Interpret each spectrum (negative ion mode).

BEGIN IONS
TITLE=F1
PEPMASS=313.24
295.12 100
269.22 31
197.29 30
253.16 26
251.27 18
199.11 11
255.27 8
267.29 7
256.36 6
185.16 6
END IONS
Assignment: Best ion formula, uncertain: C18H33O4-. The call may need more than this one scan. Observed at 87.1 min. Collision energy 35.

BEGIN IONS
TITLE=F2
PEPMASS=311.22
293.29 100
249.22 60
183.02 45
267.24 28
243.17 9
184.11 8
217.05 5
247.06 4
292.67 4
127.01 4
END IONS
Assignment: Best ion formula, uncertain: C18H31O4-. The call may need more than this one scan. Observed at 87.6 min. Collision energy 35.

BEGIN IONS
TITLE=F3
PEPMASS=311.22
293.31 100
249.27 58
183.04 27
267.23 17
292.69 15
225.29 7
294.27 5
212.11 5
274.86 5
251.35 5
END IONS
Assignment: Best ion formula, uncertain: C18H31O4-. The call may need more than this one scan. Observed at 89.8 min. Collision energy 35.

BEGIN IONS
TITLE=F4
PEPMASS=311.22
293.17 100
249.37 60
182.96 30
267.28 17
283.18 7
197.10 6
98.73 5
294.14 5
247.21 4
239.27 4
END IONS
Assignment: Best ion formula, uncertain: C18H31O4-. The call may need more than this one scan. Observed at 89.3 min. Collision energy 35.

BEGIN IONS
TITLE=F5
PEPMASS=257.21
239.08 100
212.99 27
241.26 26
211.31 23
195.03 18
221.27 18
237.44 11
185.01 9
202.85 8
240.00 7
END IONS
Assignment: Best ion formula, uncertain: C15H29O3-. The call may need more than this one scan. Observed at 89.5 min. Collision energy 35.

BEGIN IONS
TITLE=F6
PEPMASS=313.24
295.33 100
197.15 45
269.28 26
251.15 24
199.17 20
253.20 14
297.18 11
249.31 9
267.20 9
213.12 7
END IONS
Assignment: Best ion formula, uncertain: C18H33O4-. The call may need more than this one scan. Observed at 88.1 min. Collision energy 35.

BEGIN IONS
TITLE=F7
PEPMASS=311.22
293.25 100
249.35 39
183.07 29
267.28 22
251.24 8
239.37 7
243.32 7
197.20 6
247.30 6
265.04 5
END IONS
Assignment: Best ion formula, uncertain: C18H31O4-. The call may need more than this one scan. Observed at 86.5 min. Collision energy 35.

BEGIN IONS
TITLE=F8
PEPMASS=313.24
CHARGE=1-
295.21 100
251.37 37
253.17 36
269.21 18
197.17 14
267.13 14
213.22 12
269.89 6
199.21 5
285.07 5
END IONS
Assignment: Best ion formula, uncertain: C18H33O4-. The call may need more than this one scan. Observed at 89.4 min. Collision energy 35.

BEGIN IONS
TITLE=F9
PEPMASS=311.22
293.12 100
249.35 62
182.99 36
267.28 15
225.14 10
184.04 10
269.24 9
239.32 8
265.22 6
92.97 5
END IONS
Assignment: Best ion formula, uncertain: C18H31O4-. The call may need more than this one scan. Observed at 89.3 min. Collision energy 35.

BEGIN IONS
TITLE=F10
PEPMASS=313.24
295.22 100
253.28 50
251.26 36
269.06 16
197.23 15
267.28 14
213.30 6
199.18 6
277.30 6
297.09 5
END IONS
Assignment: Best ion formula, uncertain: C18H33O4-. The call may need more than this one scan. Observed at 88.6 min. Collision energy 35.

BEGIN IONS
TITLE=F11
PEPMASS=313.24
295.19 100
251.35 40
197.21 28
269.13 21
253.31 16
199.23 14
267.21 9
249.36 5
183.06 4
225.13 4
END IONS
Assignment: Best ion formula, uncertain: C18H33O4-. The call may need more than this one scan. Observed at 87.6 min. Collision energy 35.

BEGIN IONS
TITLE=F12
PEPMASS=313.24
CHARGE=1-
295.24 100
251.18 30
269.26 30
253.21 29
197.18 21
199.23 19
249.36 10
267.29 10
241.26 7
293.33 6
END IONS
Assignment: Best ion formula, uncertain: C18H33O4-. The call may need more than this one scan. Observed at 87.6 min. Collision energy 35.

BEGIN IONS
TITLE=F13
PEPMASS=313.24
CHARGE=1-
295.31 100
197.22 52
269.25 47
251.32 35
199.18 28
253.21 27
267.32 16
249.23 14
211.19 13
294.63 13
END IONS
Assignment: Best ion formula, uncertain: C18H33O4-. The call may need more than this one scan. Observed at 88.1 min. Collision energy 35.

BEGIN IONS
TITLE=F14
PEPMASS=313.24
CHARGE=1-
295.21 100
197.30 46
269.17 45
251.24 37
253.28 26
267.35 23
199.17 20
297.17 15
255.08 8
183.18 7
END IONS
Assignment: Best ion formula, uncertain: C18H33O4-. The call may need more than this one scan. Observed at 87.1 min. Collision energy 35.

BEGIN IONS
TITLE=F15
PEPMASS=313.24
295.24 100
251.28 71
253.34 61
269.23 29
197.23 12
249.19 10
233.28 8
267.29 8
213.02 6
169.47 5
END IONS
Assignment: Best ion formula, uncertain: C18H33O4-. The call may need more than this one scan. Observed at 89.4 min. Collision energy 35.

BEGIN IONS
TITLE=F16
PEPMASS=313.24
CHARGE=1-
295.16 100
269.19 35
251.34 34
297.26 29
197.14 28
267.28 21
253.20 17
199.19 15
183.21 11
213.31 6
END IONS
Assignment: Best ion formula, uncertain: C18H33O4-. The call may need more than this one scan. Observed at 86.2 min. Collision energy 35.

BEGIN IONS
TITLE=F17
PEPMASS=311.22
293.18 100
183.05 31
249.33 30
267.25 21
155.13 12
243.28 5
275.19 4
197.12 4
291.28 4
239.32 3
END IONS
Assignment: Best ion formula, uncertain: C18H31O4-. The call may need more than this one scan. Observed at 85.9 min. Collision energy 35.

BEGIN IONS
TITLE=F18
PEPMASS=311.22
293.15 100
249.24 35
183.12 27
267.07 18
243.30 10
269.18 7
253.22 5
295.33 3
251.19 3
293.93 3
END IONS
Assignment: Best ion formula, uncertain: C18H31O4-. The call may need more than this one scan. Observed at 87.5 min. Collision energy 35.

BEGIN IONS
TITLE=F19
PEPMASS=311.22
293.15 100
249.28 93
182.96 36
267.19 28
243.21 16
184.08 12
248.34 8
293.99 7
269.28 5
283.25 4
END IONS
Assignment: Best ion formula, uncertain: C18H31O4-. The call may need more than this one scan. The spectrum may be mixed. Observed at 87.9 min. Collision energy 35.

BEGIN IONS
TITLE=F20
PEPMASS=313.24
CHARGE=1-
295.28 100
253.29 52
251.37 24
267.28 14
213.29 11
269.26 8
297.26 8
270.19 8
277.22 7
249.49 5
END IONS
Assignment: Best ion formula, uncertain: C18H33O4-. The call may need more than this one scan. Observed at 89.9 min. Collision energy 35.

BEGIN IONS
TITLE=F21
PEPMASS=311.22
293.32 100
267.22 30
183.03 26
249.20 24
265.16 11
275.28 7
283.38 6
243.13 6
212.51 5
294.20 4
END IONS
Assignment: Best ion formula, uncertain: C18H31O4-. The call may need more than this one scan. The spectrum may be mixed. Observed at 86.0 min. Collision energy 35.

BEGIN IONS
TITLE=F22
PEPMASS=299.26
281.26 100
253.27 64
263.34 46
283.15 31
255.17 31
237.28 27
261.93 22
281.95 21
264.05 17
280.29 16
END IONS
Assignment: Best ion formula, uncertain: C18H35O3-. The call may need more than this one scan. Observed at 87.7 min. Collision energy 35.

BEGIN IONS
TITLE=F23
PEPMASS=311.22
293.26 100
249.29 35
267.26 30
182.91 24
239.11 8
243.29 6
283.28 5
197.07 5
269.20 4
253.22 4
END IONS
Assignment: Best ion formula, uncertain: C18H31O4-. The call may need more than this one scan. Observed at 86.4 min. Collision energy 35.

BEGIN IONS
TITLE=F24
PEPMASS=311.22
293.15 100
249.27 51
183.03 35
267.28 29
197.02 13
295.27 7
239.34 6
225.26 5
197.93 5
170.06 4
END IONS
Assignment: Best ion formula, uncertain: C18H31O4-. The call may need more than this one scan. The spectrum may be mixed. Observed at 90.0 min. Collision energy 35.

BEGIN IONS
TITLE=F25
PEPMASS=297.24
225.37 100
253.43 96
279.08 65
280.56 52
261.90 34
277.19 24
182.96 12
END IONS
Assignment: Best ion formula, uncertain: C18H33O3-. The call may need more than this one scan. Observed at 90.3 min. Collision energy 35.

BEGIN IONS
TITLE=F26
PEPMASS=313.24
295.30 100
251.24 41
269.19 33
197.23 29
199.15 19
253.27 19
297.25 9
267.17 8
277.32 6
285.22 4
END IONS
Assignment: Best ion formula, uncertain: C18H33O4-. The call may need more than this one scan. Observed at 86.7 min. Collision energy 35.

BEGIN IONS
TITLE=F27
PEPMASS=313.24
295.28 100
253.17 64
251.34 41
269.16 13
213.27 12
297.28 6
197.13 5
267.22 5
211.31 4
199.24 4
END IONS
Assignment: Best ion formula, uncertain: C18H33O4-. The call may need more than this one scan. Observed at 90.0 min. Collision energy 35.

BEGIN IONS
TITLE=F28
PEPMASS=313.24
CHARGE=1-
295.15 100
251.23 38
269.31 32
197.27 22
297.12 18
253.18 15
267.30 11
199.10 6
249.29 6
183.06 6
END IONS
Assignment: Best ion formula, uncertain: C18H33O4-. The call may need more than this one scan. Observed at 86.2 min. Collision energy 35.

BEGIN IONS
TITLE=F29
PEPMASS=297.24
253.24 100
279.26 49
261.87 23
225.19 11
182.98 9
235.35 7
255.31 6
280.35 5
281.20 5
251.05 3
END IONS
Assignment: Best ion formula, uncertain: C18H33O3-. The call may need more than this one scan. Observed at 89.8 min. Collision energy 35.

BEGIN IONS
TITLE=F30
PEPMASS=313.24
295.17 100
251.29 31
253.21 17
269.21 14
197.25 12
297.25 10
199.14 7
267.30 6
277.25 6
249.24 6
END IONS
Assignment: Best ion formula, uncertain: C18H33O4-. The call may need more than this one scan. Observed at 89.0 min. Collision energy 35.

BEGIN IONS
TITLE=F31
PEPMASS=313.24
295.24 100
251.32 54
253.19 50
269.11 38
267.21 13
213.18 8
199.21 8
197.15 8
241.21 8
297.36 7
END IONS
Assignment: Best ion formula, uncertain: C18H33O4-. The call may need more than this one scan. Observed at 89.0 min. Collision energy 35.

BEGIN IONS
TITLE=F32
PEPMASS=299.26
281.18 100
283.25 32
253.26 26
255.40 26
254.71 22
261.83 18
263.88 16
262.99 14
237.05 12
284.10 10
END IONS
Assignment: Best ion formula, uncertain: C18H35O3-. The call may need more than this one scan. Observed at 89.3 min. Collision energy 35.

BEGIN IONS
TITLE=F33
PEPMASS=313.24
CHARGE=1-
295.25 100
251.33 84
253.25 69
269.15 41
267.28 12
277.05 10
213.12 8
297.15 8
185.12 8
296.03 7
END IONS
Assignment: Best ion formula, uncertain: C18H33O4-. The call may need more than this one scan. Observed at 90.3 min. Collision energy 35.

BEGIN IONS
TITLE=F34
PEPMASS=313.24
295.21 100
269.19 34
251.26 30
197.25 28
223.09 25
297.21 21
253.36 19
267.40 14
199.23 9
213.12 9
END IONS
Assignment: Best ion formula, uncertain: C18H33O4-. The call may need more than this one scan. Observed at 85.7 min. Collision energy 35.

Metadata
Acquired on: LTQ-FT (Thermo Fisher Scientific)
This injection: a blank or control run
Dataset: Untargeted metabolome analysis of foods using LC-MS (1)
